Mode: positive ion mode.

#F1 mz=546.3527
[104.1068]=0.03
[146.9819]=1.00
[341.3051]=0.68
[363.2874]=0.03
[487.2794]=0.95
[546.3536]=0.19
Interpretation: Neutral losses: C3H9N to 487.2794. Likely the lipid LPC 18:0 (C26H54NO7P, [M+Na]+). Retention 8.8 min.

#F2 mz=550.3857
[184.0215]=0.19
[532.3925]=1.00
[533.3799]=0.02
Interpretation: Composition C28H57NO7P+; not identified further. A better scan would help confirm this. Much of the strong signal is not assigned to this ion. Retention 9.5 min.

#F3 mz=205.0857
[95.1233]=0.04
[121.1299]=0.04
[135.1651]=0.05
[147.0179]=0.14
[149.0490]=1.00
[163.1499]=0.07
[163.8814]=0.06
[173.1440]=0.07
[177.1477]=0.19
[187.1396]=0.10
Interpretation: Tentative composition C12H13O3+. A better scan would help confirm this. Much of the strong signal is not assigned to this ion. Retention 9.8 min.

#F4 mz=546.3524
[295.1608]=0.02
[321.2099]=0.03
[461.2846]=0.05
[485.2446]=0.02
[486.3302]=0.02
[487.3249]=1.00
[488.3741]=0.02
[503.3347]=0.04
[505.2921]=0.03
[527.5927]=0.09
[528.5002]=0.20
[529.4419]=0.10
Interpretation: Composition C26H54NNaO7P+; not identified further. A better scan would help confirm this. Much of the strong signal is not assigned to this ion. Retention 9.6 min.

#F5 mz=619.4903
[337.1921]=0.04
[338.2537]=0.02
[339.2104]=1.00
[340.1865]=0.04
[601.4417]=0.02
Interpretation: Tentative composition C36H68NaO6+. A better scan would help confirm this. Retention 9.1 min.

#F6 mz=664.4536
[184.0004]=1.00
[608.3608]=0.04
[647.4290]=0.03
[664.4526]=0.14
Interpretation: Tentative composition C34H67NO9P+. A better scan would help confirm this. Retention 9.4 min.

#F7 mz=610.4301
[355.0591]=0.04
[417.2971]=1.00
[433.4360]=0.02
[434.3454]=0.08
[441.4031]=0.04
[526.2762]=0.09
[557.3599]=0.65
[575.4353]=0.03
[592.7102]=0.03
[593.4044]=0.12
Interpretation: Neutral losses: NH3 to 593.4044. Tentative composition C34H60NO8+. A better scan would help confirm this. Retention 9.6 min.

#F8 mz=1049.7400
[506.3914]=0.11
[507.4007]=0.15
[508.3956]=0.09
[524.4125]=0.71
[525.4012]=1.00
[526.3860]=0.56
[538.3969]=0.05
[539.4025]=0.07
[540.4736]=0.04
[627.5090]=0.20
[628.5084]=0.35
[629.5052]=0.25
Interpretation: Composition C52H109N2O14P2+; not identified further. The selected precursor is its M+2 isotope peak. Retention 9.2 min.

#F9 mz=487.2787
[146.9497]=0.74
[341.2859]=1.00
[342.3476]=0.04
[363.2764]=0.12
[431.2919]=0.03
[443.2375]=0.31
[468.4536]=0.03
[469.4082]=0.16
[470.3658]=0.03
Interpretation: Tentative composition C23H45NaO7P+. A better scan would help confirm this. Retention 9.3 min.

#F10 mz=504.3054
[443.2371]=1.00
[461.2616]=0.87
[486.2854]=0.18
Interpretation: Composition C23H48NNaO7P+; not identified further. A better scan would help confirm this. Retention 9.5 min.

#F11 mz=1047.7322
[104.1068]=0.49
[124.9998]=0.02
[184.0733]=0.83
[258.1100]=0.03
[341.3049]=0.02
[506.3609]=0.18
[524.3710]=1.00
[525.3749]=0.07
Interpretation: Composition C52H109N2O14P2+; not identified further. Class: Glycerophospholipids. Retention 9.2 min.

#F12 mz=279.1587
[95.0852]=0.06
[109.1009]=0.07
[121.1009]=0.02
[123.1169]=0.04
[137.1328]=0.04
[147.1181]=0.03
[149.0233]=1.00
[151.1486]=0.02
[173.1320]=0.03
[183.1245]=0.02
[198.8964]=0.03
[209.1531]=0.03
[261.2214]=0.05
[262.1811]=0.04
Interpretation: [M+H]+ of C16H22O4; a weak lead is Dibutyl phthalate, CCCCOC(=O)c1ccccc1C(=O)OCCCC or something close to it. Class: Benzene and substituted derivatives. Retention 9.6 min.
Ranked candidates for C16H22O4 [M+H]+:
- Dibutyl phthalate, CCCCOC(=O)c1ccccc1C(=O)OCCCC (0.50)
- Diisobutyl phthalate, CC(C)COC(=O)c1ccccc1C(=O)OCC(C)C (0.07)
- MEHP, CCCCC(CC)COC(=O)c1ccccc1C(=O)O (0.05)
- not listed (0.38)

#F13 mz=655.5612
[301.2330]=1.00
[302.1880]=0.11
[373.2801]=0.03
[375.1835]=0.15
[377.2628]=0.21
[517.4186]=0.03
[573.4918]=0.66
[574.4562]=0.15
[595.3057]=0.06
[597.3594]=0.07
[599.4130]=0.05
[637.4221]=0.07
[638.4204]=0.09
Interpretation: Tentative composition C38H75N2O6+. A better scan would help confirm this. Retention 9.0 min.

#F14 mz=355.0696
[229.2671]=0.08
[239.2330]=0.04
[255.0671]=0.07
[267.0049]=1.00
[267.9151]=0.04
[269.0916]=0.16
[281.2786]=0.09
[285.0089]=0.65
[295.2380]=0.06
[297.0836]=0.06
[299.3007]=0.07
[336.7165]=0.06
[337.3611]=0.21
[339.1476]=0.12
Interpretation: Reads as siloxane background ion. A better scan would help confirm this. Retention 8.8 min.

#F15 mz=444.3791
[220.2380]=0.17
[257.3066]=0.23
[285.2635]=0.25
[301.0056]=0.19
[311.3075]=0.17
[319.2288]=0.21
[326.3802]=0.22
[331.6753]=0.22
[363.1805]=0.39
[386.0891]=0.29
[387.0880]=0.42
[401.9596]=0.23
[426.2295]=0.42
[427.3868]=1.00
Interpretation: Tentative composition C24H50N3O4+. A better scan would help confirm this. Much of the strong signal is not assigned to this ion. Retention 9.8 min.

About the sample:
Mass spectrometer: LTQ Velos ETD
Method: LC-MS/MS lipidomics, positive mode
Run type: pooled QC
Dataset: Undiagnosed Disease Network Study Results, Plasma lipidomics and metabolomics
